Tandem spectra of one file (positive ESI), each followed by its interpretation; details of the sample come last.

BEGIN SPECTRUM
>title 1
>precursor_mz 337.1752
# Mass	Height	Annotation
108.080	3
124.073	21	C7H10NO+
125.079	4
136.074	35	C8H10NO+
137.079	4
164.069	100	C9H10NO2+
165.072	11
182.079	15	C9H12NO3+
193.102	3
END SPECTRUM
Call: Tentative composition C17H25N2O5+. Confidence 0.54. Retention 3.6 min.

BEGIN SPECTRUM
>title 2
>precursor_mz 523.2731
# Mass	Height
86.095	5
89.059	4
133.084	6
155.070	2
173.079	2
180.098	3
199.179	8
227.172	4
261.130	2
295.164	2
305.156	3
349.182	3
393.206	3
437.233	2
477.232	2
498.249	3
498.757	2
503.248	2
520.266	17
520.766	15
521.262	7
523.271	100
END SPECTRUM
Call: By mass alone: 89.059 C4H9O2+, 86.095 C5H12N+. Commonly read as 89.059 (polyethylene glycol unit), 86.095 (leucine or isoleucine immonium), though other structures fit. Retention 3.6 min.

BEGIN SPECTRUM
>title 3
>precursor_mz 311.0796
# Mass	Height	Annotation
92.048	24	C6H6N+
93.052	2
108.043	43	C6H6NO+
109.046	3
126.065	3
127.049	5	C5H7N2O2+
139.038	2
141.052	4
154.059	11	C6H8N3O2+
155.066	6
156.010	33	C6H6NO2S+
156.075	100	C6H10N3O2+
157.011	3
157.046	3
157.078	6
173.056	8
174.060	2
218.022	8	C6H8N3O4S+ loss of C6H7N
230.078	5
245.102	12	C12H13N4O2+ loss of H2O2S
246.103	2
311.078	15	C12H15N4O4S+ precursor
END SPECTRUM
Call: Likely Sulfadimethoxine, COc1cc(NS(=O)(=O)c2ccc(N)cc2)nc(OC)n1 (C12H14N4O4S, [M+H]+). Class: Benzene and substituted derivatives. Confidence 0.79. Retention 3.8 min.
Candidates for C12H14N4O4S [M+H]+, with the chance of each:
- Sulfadimethoxine, COc1cc(NS(=O)(=O)c2ccc(N)cc2)nc(OC)n1, p=79%
- sulphamoprine, COc1cc(OC)nc(NS(=O)(=O)c2ccc(N)cc2)n1, p=9%
- Sulfadoxine, COc1ncnc(NS(=O)(=O)c2ccc(N)cc2)c1OC, p=5%
- none of these, p=7%

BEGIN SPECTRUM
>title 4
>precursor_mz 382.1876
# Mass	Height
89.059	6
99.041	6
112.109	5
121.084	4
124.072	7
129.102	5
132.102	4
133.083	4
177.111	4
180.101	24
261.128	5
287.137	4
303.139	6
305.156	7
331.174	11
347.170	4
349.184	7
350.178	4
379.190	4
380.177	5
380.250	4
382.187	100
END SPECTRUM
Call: By mass alone: 129.102 C6H13N2O+, 121.084 C5H13O3+, 89.059 C4H9O2+. Commonly read as 89.059 (polyethylene glycol unit), though other structures fit. Retention 3.5 min.

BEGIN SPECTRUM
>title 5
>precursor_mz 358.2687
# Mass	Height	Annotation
86.095	100	C5H12N+
87.097	6
113.058	4
132.099	4
133.083	5
180.101	4
189.046	3
199.178	47	C11H23N2O+
206.114	7
227.173	9	C12H23N2O2+
233.074	4
245.186	15
251.083	3
303.106	3
END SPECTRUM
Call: C18H36N3O4+; most likely C18H35N3O4 as [M+H]+. No structure assigned. Confidence 0.97. Retention 3.5 min.
Candidates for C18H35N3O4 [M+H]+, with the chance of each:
- Leu-leu-leu, CC(C)CC(N)C(=O)NC(CC(C)C)C(=O)NC(CC(C)C)C(=O)O, p=15%
- Ile-Ile-Ile, CCC(C)C(N)C(=O)NC(C(=O)NC(C(=O)O)C(C)CC)C(C)CC, p=4%
- none of these, p=81%

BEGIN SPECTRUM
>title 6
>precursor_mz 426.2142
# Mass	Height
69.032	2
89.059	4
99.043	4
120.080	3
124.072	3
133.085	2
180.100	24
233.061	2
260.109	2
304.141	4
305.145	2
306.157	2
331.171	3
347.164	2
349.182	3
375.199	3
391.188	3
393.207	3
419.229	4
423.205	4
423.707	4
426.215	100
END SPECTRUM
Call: By mass alone: 120.080 C8H10N+, 89.059 C4H9O2+. Commonly read as 89.059 (polyethylene glycol unit), though other structures fit. Retention 3.6 min.

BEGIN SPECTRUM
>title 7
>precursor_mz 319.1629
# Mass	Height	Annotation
106.064	8	C7H8N+
107.071	2
108.078	2
120.079	2
124.074	4
132.079	5	C9H10N+
134.058	17	C8H8NO+
135.065	11	C5H11O4+
136.073	4
138.090	2
148.074	100	C9H10NO+
149.078	12
150.088	3
166.084	71	C9H12NO2+
167.089	5
176.069	21	C10H10NO2+
177.073	3
194.079	56	C10H12NO3+
195.083	6
231.147	3
259.143	6	C15H19N2O2+ loss of C2H4O2
273.158	4
END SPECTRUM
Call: C17H23N2O4+; most likely C17H22N2O4 as [M+H]+. No structure assigned. Confidence 0.88. Retention 3.8 min.

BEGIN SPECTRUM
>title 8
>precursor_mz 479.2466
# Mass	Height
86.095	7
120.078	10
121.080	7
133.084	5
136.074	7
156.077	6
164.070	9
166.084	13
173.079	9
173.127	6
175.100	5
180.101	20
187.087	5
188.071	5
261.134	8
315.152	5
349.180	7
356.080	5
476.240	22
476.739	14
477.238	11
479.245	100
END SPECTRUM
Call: By mass alone: 86.095 C5H12N+. Commonly read as 86.095 (leucine or isoleucine immonium), though other structures fit. Retention 3.5 min.

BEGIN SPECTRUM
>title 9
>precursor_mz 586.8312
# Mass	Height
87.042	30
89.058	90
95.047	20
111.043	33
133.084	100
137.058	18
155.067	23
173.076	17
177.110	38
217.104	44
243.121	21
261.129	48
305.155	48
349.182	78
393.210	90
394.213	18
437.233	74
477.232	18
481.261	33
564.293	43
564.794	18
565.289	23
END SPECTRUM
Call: By mass alone: 89.058 C4H9O2+, 87.042 C4H7O2+. Commonly read as 89.058 (polyethylene glycol unit), though other structures fit. Retention 3.8 min.

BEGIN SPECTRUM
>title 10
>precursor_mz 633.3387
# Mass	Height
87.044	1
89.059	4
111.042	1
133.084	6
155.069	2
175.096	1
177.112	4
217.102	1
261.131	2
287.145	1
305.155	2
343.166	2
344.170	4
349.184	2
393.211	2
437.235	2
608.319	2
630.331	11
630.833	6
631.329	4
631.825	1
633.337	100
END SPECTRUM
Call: By mass alone: 89.059 C4H9O2+, 87.044 C4H7O2+. Commonly read as 89.059 (polyethylene glycol unit), though other structures fit. Retention 3.8 min.

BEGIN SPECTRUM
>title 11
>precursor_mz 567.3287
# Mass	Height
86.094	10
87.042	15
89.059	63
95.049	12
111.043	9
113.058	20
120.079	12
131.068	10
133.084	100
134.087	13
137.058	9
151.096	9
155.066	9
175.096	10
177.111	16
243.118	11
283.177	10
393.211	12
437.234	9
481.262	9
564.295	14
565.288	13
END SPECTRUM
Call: By mass alone: 120.079 C8H10N+, 89.059 C4H9O2+. Commonly read as 89.059 (polyethylene glycol unit), though other structures fit. Retention 3.8 min.

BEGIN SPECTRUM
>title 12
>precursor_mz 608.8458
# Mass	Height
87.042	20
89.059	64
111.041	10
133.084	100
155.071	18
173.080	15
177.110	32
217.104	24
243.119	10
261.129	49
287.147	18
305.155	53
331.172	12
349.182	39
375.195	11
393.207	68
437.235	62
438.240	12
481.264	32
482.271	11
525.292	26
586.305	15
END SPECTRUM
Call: By mass alone: 89.059 C4H9O2+, 87.042 C4H7O2+. Commonly read as 89.059 (polyethylene glycol unit), though other structures fit. Retention 3.8 min.

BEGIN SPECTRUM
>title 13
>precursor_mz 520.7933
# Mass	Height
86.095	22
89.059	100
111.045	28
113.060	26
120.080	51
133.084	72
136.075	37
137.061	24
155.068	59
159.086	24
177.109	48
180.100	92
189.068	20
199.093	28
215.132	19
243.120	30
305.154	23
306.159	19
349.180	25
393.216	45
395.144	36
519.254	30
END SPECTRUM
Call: By mass alone: 120.080 C8H10N+, 89.059 C4H9O2+, 86.095 C5H12N+. Commonly read as 120.080 (phenylalanine immonium), 89.059 (polyethylene glycol unit), 86.095 (leucine or isoleucine immonium), though other structures fit. Retention 3.7 min.

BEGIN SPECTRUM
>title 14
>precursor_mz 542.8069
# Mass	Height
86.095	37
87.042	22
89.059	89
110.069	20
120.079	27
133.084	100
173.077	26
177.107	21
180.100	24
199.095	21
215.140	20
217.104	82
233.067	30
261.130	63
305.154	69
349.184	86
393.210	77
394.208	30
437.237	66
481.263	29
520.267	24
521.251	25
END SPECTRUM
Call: By mass alone: 120.079 C8H10N+, 89.059 C4H9O2+, 87.042 C4H7O2+, 86.095 C5H12N+. Commonly read as 120.079 (phenylalanine immonium), 89.059 (polyethylene glycol unit), 86.095 (leucine or isoleucine immonium), though other structures fit. Retention 3.7 min.

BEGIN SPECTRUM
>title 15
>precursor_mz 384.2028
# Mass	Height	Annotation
89.059	11
110.070	21	C5H8N3+
122.067	10	C4H9N3Na+
133.086	9
156.077	10	C9H11NNa+
168.099	13
176.105	8	C11H14NO+
180.099	11
258.133	10
260.148	13
272.119	8
278.105	12
331.211	10	C23H27N2+ loss of NNaO
368.186	9
384.203	100	C23H27N3NaO+ precursor
END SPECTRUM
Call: [M+Na]+ of C23H27N3O; best candidate, uncertain: Prenoxdiazine, c1ccc(C(Cc2noc(CCN3CCCCC3)n2)c2ccccc2)cc1. A better scan would help confirm this. Confidence 0.58. Retention 3.6 min.
Candidates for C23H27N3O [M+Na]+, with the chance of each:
- Prenoxdiazine, c1ccc(C(Cc2noc(CCN3CCCCC3)n2)c2ccccc2)cc1, p=58%
- none of these, p=42%

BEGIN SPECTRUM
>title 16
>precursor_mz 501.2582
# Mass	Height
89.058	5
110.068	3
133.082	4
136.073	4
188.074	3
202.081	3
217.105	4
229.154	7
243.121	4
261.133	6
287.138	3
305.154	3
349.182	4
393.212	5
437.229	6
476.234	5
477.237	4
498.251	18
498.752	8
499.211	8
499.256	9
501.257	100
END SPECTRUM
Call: By mass alone: 89.058 C4H9O2+. Commonly read as 89.058 (polyethylene glycol unit), though other structures fit. Retention 3.6 min.

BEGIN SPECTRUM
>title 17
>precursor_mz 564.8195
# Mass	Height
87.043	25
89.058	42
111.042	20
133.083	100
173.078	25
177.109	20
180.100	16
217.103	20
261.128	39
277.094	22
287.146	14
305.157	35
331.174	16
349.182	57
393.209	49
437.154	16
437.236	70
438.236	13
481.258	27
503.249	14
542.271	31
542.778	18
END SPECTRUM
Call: By mass alone: 89.058 C4H9O2+, 87.043 C4H7O2+. Commonly read as 89.058 (polyethylene glycol unit), though other structures fit. Retention 3.7 min.

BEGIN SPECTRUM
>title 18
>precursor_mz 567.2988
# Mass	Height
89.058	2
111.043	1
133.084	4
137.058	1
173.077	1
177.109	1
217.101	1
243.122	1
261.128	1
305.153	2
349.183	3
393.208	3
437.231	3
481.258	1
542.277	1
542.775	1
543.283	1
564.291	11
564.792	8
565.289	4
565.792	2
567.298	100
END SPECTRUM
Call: By mass alone: 89.058 C4H9O2+. Commonly read as 89.058 (polyethylene glycol unit), though other structures fit. Retention 3.7 min.

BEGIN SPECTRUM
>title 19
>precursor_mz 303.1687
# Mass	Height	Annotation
96.080	8	C6H10N+
110.095	5	C7H12N+
120.080	10	C8H10N+
121.083	5	C5H13O3+
124.074	30	C7H10NO+
125.078	4
134.096	5	C9H12N+
136.074	5	C8H10NO+
138.089	15	C8H12NO+
146.094	5	C10H12N+
164.067	5
180.100	100	C10H14NO2+
181.105	10
212.101	9
215.112	5
228.087	5
229.095	4	C13H13N2O2+ loss of C4H10O
243.116	7
244.114	5
257.127	12	C15H17N2O2+ loss of C2H6O
258.110	8	C15H16NO3+ loss of C2H7N
285.120	9
END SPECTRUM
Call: Tentative composition C17H23N2O3+. Confidence 0.53. Retention 3.5 min.

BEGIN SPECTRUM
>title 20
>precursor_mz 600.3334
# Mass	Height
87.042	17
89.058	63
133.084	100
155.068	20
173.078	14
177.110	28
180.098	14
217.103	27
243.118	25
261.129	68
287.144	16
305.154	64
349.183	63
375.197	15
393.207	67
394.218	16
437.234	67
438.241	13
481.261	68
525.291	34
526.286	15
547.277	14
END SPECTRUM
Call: By mass alone: 89.058 C4H9O2+, 87.042 C4H7O2+. Commonly read as 89.058 (polyethylene glycol unit), though other structures fit. Retention 3.8 min.

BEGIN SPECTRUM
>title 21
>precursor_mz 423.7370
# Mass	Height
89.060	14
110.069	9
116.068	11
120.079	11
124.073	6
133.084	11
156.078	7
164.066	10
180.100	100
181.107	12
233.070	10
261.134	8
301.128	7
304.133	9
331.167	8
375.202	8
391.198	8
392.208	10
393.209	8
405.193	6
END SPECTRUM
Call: By mass alone: 120.079 C8H10N+, 116.068 C5H10NO2+, 89.060 C4H9O2+. Retention 3.6 min.

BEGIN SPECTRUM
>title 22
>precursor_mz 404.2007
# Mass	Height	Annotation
89.059	4	C4H9O2+
99.044	5	C5H7O2+
111.044	2	C6H7O2+
166.083	3
173.075	2	C6H14NaO4+
180.097	3	C8H15NNaO2+
206.114	3
259.111	3	C10H20NaO6+
260.110	2
261.133	3
287.150	3
303.138	5
305.157	3
347.168	5
349.184	3
375.194	3
391.195	3
392.191	3
393.205	4
401.190	3
401.691	4
404.201	100	C20H31NNaO6+ precursor
END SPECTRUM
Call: Tentative composition C20H31NNaO6+. This ion alone may not settle the call. Confidence 0.52. Retention 3.6 min.

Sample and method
Organism or sample type: Homo sapiens
MS platform: maXis
Preparation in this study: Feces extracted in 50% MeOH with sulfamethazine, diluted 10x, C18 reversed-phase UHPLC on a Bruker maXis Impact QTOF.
Sample metadata: treatment: no buffer; extract: 50% methanol; method: C18 RP-UHPLC, Bruker maXis Impact; material: feces; clinical group: HIV infection with opioid and methamphetamine addiction
Project: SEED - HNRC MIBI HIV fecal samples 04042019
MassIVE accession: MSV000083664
